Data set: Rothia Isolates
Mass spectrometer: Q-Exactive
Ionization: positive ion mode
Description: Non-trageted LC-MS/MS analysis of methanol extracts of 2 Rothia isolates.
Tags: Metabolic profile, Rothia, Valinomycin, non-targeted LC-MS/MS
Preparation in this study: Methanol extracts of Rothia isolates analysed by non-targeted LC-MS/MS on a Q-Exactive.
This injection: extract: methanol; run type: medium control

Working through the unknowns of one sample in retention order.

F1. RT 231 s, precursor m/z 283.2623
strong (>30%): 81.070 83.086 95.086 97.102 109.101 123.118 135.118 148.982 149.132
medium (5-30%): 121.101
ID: Ion C18H35O2+, likely [M+H]+ of C18H34O2; structure open. Likely class: Fatty Acyls.
Annotated peaks: 81.070: C6H9+ | 83.086: C6H11+ | 95.086: C7H11+ loss of C11H24O2 | 97.102: C7H13+ loss of C11H22O2 | 109.101: C8H13+ loss of C10H22O2 | 121.101: C9H13+ loss of C9H22O2 | 149.132: C11H17+ loss of C7H18O2

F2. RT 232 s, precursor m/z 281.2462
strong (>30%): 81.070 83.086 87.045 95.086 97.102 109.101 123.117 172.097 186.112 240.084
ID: Tentative composition C18H33O2+.
Annotated peaks: 81.070: C6H9+ | 83.086: C6H11+ loss of C12H22O2 | 87.045: C4H7O2+ loss of C14H26 | 95.086: C7H11+ loss of C11H22O2 | 97.102: C7H13+ loss of C11H20O2 | 109.101: C8H13+ loss of C10H20O2 | 123.117: C9H15+ loss of C9H18O2

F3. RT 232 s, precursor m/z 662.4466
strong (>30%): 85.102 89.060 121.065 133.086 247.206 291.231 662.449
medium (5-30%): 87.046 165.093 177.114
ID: [M+NH4]+ of C34H60O11; best candidate, uncertain: CCCCCCCCCc1ccc(OCCOCCOCCOCCOCCOCCOCCOCCOCCC(=O)O)cc1.
Structure candidates for C34H60O11 [M+NH4]+, most likely first: CCCCCCCCCc1ccc(OCCOCCOCCOCCOCCOCCOCCOCCOCCC(=O)O)cc1: 0.55 | CCCCCCCCCc1ccc(OCCOCCOCCOCCOCCOCCOCCOCCOCC(=O)OC)cc1: 0.05 | CCCCCCCCc1ccc(OCCOCCOCCOCCOCCOCCOCCOCCOCCOCC=O)cc1: 0.03 | other: 0.37
Annotated peaks: 89.060: C4H9O2+ | 121.065: C8H9O+ | 133.086: C6H13O3+ | 247.206: C17H27O+ | 291.231: C19H31O2+ | 662.449: C34H64NO11+ precursor

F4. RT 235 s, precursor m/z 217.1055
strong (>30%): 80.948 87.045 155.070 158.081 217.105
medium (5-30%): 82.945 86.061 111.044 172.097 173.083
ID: Tentative composition C9H14N4NaO+. This spectrum alone may not be enough to confirm it.

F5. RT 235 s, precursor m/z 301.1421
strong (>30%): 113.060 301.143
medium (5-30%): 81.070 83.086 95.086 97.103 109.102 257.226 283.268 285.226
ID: Low-mass fragments fit 113.060 C6H9O2+, 109.102 C8H13+, 95.086 C7H11+, 81.070 C6H9+.

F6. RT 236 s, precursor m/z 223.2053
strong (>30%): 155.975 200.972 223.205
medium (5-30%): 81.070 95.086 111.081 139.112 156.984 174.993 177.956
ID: Ion C15H27O+, likely [M+H]+ of C15H26O; structure open.

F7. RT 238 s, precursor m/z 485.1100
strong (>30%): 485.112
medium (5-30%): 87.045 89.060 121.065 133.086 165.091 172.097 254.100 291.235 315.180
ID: Low-mass fragments fit 172.097 C8H14NO3+, 133.086 C6H13O3+, 121.065 C8H9O+, 89.060 C4H9O2+.

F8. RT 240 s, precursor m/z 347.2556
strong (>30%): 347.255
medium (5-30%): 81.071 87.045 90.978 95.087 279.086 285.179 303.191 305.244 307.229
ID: Tentative composition C20H36NaO3+. Another ion of the same compound would help confirm this.

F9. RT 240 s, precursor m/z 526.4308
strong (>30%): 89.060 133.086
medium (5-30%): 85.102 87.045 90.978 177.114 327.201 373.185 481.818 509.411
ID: Tentative composition C27H60NO8+. This spectrum alone may not be enough to confirm it.
Annotated peaks: 87.045: C4H7O2+ | 327.201: C14H31O8+ loss of C13H29N

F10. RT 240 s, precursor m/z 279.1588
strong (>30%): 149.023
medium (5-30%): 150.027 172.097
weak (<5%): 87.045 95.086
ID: Ion C16H23O4+, likely [M+H]+ of C16H22O4; structure open. Likely class: Benzene and substituted derivatives.
Structure candidates for C16H22O4 [M+H]+, most likely first: Dibutyl phthalate, CCCCOC(=O)c1ccccc1C(=O)OCCCC: 0.26 | Diisobutyl phthalate, CC(C)COC(=O)c1ccccc1C(=O)OCC(C)C: 0.03 | other: 0.71
Annotated peaks: 95.086: C7H11+ loss of C9H12O4 | 149.023: C8H5O3+ loss of C8H18O

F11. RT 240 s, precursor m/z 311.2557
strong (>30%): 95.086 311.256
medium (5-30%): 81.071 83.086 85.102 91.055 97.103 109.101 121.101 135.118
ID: Low-mass fragments fit 109.101 C8H13+, 95.086 C7H11+, 91.055 C7H7+, 85.102 C6H13+, 83.086 C6H11+.

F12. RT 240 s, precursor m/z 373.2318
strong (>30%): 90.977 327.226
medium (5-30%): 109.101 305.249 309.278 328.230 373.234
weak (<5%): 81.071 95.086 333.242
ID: Mass differences fit CH2O2 to 327.226. Low-mass fragments fit 109.101 C8H13+.

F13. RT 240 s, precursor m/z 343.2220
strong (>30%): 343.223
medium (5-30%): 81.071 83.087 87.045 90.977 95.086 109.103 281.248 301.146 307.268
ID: Low-mass fragments fit 95.086 C7H11+.

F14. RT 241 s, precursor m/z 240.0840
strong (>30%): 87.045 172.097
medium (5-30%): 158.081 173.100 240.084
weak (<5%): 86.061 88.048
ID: Formula candidates: C9H15NNaO5+ (76% of fragment height). Low-mass fragments fit 172.097 C8H14NO3+, 158.081 C7H12NO3+, 87.045 C4H7O2+.

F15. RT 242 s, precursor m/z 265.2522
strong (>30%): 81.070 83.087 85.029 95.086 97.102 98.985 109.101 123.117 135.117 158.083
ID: Low-mass fragments fit 135.117 C10H15+, 123.117 C9H15+, 109.101 C8H13+, 97.102 C7H13+, 95.086 C7H11+, 81.070 C6H9+.

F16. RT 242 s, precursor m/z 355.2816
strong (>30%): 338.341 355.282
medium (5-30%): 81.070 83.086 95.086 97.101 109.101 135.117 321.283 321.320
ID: Low-mass fragments fit 135.117 C10H15+, 109.101 C8H13+, 97.101 C7H13+, 95.086 C7H11+, 83.086 C6H11+.

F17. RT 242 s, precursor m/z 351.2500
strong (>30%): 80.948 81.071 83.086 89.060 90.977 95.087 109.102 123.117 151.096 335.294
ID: Low-mass fragments fit 151.096 C6H15O4+, 123.117 C9H15+, 109.102 C8H13+, 89.060 C4H9O2+.

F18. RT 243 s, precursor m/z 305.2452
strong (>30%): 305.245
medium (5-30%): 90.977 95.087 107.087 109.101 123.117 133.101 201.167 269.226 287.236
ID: Tentative composition C18H34NaO2+. Another ion of the same compound would help confirm this.

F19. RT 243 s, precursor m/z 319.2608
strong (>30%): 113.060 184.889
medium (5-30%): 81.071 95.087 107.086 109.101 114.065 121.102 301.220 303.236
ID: Low-mass fragments fit 113.060 C6H9O2+, 109.101 C8H13+.

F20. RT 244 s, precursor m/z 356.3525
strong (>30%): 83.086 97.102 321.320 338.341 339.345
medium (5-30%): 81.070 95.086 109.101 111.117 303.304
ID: Ion C22H46NO2+, likely [M+H]+ of C22H45NO2; structure open. Likely class: Fatty Acyls.
Annotated peaks: 81.070: C6H9+ | 83.086: C6H11+ | 95.086: C7H11+ | 97.102: C7H13+ | 109.101: C8H13+ | 111.117: C8H15+ | 303.304: C22H39+ loss of 2 H2O + NH3 | 338.341: C22H44NO+ loss of H2O

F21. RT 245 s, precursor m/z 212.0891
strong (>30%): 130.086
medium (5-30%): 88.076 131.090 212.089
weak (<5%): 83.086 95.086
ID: Ion C8H15NNaO4+, likely [M+Na]+ of C8H15NO4; structure open. Likely class: Carboxylic acids and derivatives.
Structure candidates for C8H15NO4 [M+Na]+, most likely first: CC(=O)OCCN(CCO)C(C)=O (in silico): 0.15 | other: 0.85
Annotated peaks: 88.076: C4H10NO+ loss of C4H5NaO3 | 130.086: C6H12NO2+ loss of C2H3NaO2 | 212.089: C8H15NNaO4+ precursor

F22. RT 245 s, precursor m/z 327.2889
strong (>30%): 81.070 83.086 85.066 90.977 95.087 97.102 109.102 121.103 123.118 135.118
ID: Low-mass fragments fit 109.102 C8H13+, 97.102 C7H13+, 83.086 C6H11+, 81.070 C6H9+.

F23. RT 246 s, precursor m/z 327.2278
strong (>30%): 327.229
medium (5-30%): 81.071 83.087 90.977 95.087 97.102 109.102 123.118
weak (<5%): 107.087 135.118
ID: Low-mass fragments fit 109.102 C8H13+, 97.102 C7H13+.

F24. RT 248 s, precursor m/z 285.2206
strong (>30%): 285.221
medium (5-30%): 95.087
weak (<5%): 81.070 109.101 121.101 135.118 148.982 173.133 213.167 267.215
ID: Low-mass fragments fit 173.133 C13H17+, 121.101 C9H13+, 109.101 C8H13+, 81.070 C6H9+.

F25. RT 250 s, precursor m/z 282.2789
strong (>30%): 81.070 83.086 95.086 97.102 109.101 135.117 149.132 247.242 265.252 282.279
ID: A weak lead: FA 18:1 amide, C18H35NO, [M+H]+.
Annotated peaks: 81.070: C6H9+ | 83.086: C6H11+ loss of C12H25NO | 95.086: C7H11+ loss of C11H25NO | 97.102: C7H13+ loss of C11H23NO | 109.101: C8H13+ loss of C10H23NO | 135.117: C10H15+ loss of C8H21NO | 149.132: C11H17+ loss of C7H19NO | 247.242: C18H31+ loss of H2O + NH3 | 265.252: C18H33O+ loss of NH3 | 282.279: C18H36NO+ precursor

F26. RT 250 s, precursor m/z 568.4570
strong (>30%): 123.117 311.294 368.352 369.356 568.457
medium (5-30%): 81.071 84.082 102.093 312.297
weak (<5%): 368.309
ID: Ion C33H62NO6+, likely [M+H]+ of C33H61NO6; structure open. Likely class: Fatty Acyls. This scan alone may not settle the call.
Structure candidates for C33H61NO6 [M+H]+, most likely first: CCCCCCCCCCCCCCCCCC(=O)OCCN1C(C)(C)CC(OC(=O)CCC(=O)O)CC1(C)C (in silico): 0.20 | other: 0.80
Annotated peaks: 123.117: C9H15+ | 311.294: C20H39O2+ | 368.352: C23H46NO2+ | 568.457: C33H62NO6+ precursor

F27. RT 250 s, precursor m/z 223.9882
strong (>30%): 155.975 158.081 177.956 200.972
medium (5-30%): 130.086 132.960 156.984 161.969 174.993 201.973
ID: Likely inorganic or metal-containing ion.

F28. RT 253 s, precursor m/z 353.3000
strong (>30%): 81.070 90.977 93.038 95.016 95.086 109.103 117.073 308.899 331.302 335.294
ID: Low-mass fragments fit 95.086 C7H11+, 81.070 C6H9+.

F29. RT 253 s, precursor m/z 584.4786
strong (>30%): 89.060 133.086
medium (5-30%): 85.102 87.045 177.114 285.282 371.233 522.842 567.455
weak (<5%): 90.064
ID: Low-mass fragments fit 133.086 C6H13O3+, 89.060 C4H9O2+.

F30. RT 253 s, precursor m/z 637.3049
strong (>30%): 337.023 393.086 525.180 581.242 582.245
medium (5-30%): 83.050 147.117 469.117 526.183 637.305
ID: Tentative composition C33H51O8P2+.
Structure candidates for C33H50O8P2 [M+H]+, most likely first: CC(C)(C)c1ccc(OP2(=O)OCC3(CO2)COP(=O)(Oc2ccc(C(C)(C)C)cc2C(C)(C)C)OC3)c(C(C)(C)C)c1: 0.47 | other: 0.53
Annotated peaks: 83.050: C5H7O+ | 147.117: C11H15+ | 337.023: C11H15O8P2+ | 393.086: C15H23O8P2+ | 469.117: C21H27O8P2+ loss of C12H24 | 525.180: C25H35O8P2+ loss of C8H16 | 581.242: C29H43O8P2+ loss of C4H8 | 637.305: C33H51O8P2+ precursor
